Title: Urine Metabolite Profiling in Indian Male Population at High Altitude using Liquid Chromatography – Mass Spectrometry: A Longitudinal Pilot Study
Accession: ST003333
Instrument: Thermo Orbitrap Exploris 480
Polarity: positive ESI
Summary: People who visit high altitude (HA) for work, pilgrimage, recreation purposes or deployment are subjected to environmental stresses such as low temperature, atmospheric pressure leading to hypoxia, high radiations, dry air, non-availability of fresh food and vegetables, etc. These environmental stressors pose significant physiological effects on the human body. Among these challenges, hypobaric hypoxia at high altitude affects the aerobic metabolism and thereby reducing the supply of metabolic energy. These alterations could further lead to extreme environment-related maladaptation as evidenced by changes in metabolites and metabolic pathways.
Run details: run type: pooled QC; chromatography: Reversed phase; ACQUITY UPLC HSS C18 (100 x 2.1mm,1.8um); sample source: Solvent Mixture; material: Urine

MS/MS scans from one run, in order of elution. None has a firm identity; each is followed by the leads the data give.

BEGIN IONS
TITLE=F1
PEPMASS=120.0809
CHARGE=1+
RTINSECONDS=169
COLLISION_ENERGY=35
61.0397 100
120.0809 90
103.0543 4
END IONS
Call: Ion formula C8H10N+; adduct and structure open. Possibly formed in the source. Much of the strong signal is not assigned to this ion.

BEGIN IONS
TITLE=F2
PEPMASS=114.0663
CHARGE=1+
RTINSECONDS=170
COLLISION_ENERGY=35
114.0662 100 precursor
44.0495 12 C2H6N+ (loss of C2H2N2O)
86.0713 6 C3H8N3+ (loss of CO)
END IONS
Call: [M+H]+ of C4H7N3O, probably Creatinine, CN1CC(=O)NC1=N.
Ranked candidates for C4H7N3O [M+H]+: 85% Creatinine, CN1CC(=O)NC1=N; 15% none of these

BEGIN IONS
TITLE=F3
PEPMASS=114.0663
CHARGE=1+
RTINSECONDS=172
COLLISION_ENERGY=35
114.0662 100 precursor
44.0495 12 C2H6N+ (loss of C2H2N2O)
86.0713 6 C3H8N3+ (loss of CO)
END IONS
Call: [M+H]+ of C4H7N3O, probably Creatinine, CN1CC(=O)NC1=N.
Ranked candidates for C4H7N3O [M+H]+: 85% Creatinine, CN1CC(=O)NC1=N; 15% none of these

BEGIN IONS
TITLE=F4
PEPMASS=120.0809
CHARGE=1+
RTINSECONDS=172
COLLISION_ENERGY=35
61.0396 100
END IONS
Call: Ion formula C8H10N+; adduct and structure open. This scan alone may not settle the call. Much of the strong signal is not assigned to this ion.

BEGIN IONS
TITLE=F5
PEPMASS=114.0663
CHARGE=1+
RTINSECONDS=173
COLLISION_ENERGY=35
114.0662 100 precursor
44.0495 13 C2H6N+ (loss of C2H2N2O)
86.0713 7 C3H8N3+ (loss of CO)
END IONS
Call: [M+H]+ of C4H7N3O, probably Creatinine, CN1CC(=O)NC1=N.
Ranked candidates for C4H7N3O [M+H]+: 85% Creatinine, CN1CC(=O)NC1=N; 15% none of these

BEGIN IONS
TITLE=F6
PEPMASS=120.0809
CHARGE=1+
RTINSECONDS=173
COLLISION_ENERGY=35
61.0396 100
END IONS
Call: Ion formula C8H10N+; adduct and structure open. This scan alone may not settle the call. Much of the strong signal is not assigned to this ion.

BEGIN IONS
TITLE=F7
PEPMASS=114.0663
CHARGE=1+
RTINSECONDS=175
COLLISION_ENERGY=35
114.0662 100 precursor
44.0495 12 C2H6N+ (loss of C2H2N2O)
86.0714 6 C3H8N3+ (loss of CO)
END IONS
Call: [M+H]+ of C4H7N3O, probably Creatinine, CN1CC(=O)NC1=N.
Ranked candidates for C4H7N3O [M+H]+: 85% Creatinine, CN1CC(=O)NC1=N; 15% none of these

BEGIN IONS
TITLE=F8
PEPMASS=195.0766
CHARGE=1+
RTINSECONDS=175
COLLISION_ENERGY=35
120.0444 100 C7H6NO+ (loss of C2H5NO2)
121.0478 9
END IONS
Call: C9H10N2O3, seen as [M+H]+; assigned to 4-Aminohippuric acid, Nc1ccc(C(=O)NCC(=O)O)cc1.
Ranked candidates for C9H10N2O3 [M+H]+: 94% 4-Aminohippuric acid, Nc1ccc(C(=O)NCC(=O)O)cc1; 6% none of these
